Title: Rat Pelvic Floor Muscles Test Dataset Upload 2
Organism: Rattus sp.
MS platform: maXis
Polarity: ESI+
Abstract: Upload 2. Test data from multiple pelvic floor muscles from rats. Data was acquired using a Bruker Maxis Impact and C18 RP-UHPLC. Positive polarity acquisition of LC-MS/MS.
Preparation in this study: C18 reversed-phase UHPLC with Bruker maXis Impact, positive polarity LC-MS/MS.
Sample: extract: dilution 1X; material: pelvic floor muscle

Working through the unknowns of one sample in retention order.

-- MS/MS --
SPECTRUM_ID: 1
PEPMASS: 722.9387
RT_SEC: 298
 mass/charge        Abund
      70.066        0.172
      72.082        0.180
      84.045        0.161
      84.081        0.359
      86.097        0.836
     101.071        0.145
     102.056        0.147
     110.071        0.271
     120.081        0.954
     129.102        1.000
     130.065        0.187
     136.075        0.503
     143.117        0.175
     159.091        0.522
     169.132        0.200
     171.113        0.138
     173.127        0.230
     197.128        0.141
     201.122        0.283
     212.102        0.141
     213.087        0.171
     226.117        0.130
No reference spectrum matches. No formula scored well. Small ions: 159.091 C10H11N2+, 136.075 C8H10NO+, 129.102 C6H13N2O+, 120.081 C8H10N+, 110.071 C5H8N3+. Possible markers: 159.091 (tryptophan immonium), 136.075 (tyrosine immonium), 120.081 (phenylalanine immonium).

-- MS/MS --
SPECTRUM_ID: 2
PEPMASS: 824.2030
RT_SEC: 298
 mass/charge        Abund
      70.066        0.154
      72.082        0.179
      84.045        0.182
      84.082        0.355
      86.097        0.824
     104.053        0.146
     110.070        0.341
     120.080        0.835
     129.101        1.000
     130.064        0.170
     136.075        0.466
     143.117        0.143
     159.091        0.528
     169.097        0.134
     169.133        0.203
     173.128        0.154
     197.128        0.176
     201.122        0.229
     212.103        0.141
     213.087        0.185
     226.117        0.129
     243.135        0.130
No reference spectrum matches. No formula scored well. Small ions: 169.133 C9H17N2O+, 159.091 C10H11N2+, 120.080 C8H10N+, 110.070 C5H8N3+, 84.045 C4H6NO+. Possible markers: 159.091 (tryptophan immonium), 120.080 (phenylalanine immonium), 110.070 (histidine immonium).

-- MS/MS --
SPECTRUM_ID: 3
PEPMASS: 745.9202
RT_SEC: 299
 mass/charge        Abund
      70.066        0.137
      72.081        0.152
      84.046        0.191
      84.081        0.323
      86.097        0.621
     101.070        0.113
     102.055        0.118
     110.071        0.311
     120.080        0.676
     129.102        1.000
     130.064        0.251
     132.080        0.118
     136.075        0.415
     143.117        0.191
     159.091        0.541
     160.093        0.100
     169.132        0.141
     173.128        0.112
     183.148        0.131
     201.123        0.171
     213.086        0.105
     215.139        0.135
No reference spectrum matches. No formula scored well. Small ions: 159.091 C10H11N2+, 136.075 C8H10NO+, 129.102 C6H13N2O+, 120.080 C8H10N+, 84.081 C5H10N+. Possible markers: 159.091 (tryptophan immonium), 136.075 (tyrosine immonium), 120.080 (phenylalanine immonium).

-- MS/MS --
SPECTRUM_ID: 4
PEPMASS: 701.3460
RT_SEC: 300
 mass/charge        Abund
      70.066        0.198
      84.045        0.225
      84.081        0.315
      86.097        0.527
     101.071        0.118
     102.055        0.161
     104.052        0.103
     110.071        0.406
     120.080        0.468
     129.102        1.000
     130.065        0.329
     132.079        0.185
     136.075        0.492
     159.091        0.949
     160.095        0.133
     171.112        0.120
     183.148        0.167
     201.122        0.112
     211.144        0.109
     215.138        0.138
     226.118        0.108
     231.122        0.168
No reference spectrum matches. No formula scored well. Small ions: 159.091 C10H11N2+, 129.102 C6H13N2O+, 120.080 C8H10N+, 110.071 C5H8N3+, 86.097 C5H12N+. Possible markers: 159.091 (tryptophan immonium), 120.080 (phenylalanine immonium), 110.071 (histidine immonium).

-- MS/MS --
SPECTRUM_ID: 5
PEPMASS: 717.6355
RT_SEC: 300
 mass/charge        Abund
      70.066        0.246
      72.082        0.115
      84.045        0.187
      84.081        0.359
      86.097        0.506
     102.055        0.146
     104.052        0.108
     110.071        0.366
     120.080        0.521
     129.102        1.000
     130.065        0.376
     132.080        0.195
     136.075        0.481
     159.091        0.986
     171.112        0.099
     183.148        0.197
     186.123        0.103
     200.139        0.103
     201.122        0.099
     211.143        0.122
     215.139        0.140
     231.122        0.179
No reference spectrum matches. No formula scored well. Small ions: 159.091 C10H11N2+, 136.075 C8H10NO+, 130.065 C9H8N+, 129.102 C6H13N2O+, 120.080 C8H10N+. Possible markers: 159.091 (tryptophan immonium), 136.075 (tyrosine immonium), 130.065 (indole methylene).

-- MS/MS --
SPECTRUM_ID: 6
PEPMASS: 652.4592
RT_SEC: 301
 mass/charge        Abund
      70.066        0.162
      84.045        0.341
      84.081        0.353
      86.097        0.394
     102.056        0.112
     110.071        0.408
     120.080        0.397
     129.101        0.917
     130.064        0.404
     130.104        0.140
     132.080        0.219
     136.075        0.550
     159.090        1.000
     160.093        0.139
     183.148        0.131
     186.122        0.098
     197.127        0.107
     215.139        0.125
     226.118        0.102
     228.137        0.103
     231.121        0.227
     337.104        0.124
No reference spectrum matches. No formula scored well. Small ions: 132.080 C9H10N+, 130.064 C9H8N+, 120.080 C8H10N+, 110.071 C5H8N3+, 86.097 C5H12N+. Possible markers: 130.064 (indole methylene), 120.080 (phenylalanine immonium), 110.071 (histidine immonium).

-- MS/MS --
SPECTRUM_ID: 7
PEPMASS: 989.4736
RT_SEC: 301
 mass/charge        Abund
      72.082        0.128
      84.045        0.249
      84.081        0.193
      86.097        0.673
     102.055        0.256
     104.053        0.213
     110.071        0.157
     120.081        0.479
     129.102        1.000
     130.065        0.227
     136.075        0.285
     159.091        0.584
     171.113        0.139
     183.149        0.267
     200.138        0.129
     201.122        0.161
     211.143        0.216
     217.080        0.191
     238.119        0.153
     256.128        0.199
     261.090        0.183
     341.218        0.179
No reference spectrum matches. No formula scored well. Small ions: 159.091 C10H11N2+, 129.102 C6H13N2O+, 120.081 C8H10N+, 102.055 C4H8NO2+, 86.097 C5H12N+. Possible markers: 159.091 (tryptophan immonium), 120.081 (phenylalanine immonium), 86.097 (leucine or isoleucine immonium).

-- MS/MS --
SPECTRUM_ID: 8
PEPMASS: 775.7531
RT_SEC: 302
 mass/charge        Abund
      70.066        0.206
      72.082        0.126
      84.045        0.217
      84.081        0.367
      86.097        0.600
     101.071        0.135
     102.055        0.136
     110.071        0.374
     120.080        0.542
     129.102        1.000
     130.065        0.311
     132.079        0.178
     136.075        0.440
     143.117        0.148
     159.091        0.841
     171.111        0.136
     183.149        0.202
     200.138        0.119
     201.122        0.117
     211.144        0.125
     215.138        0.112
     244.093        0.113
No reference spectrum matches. No formula scored well. Small ions: 159.091 C10H11N2+, 136.075 C8H10NO+, 129.102 C6H13N2O+, 120.080 C8H10N+, 86.097 C5H12N+. Possible markers: 159.091 (tryptophan immonium), 136.075 (tyrosine immonium), 120.080 (phenylalanine immonium).
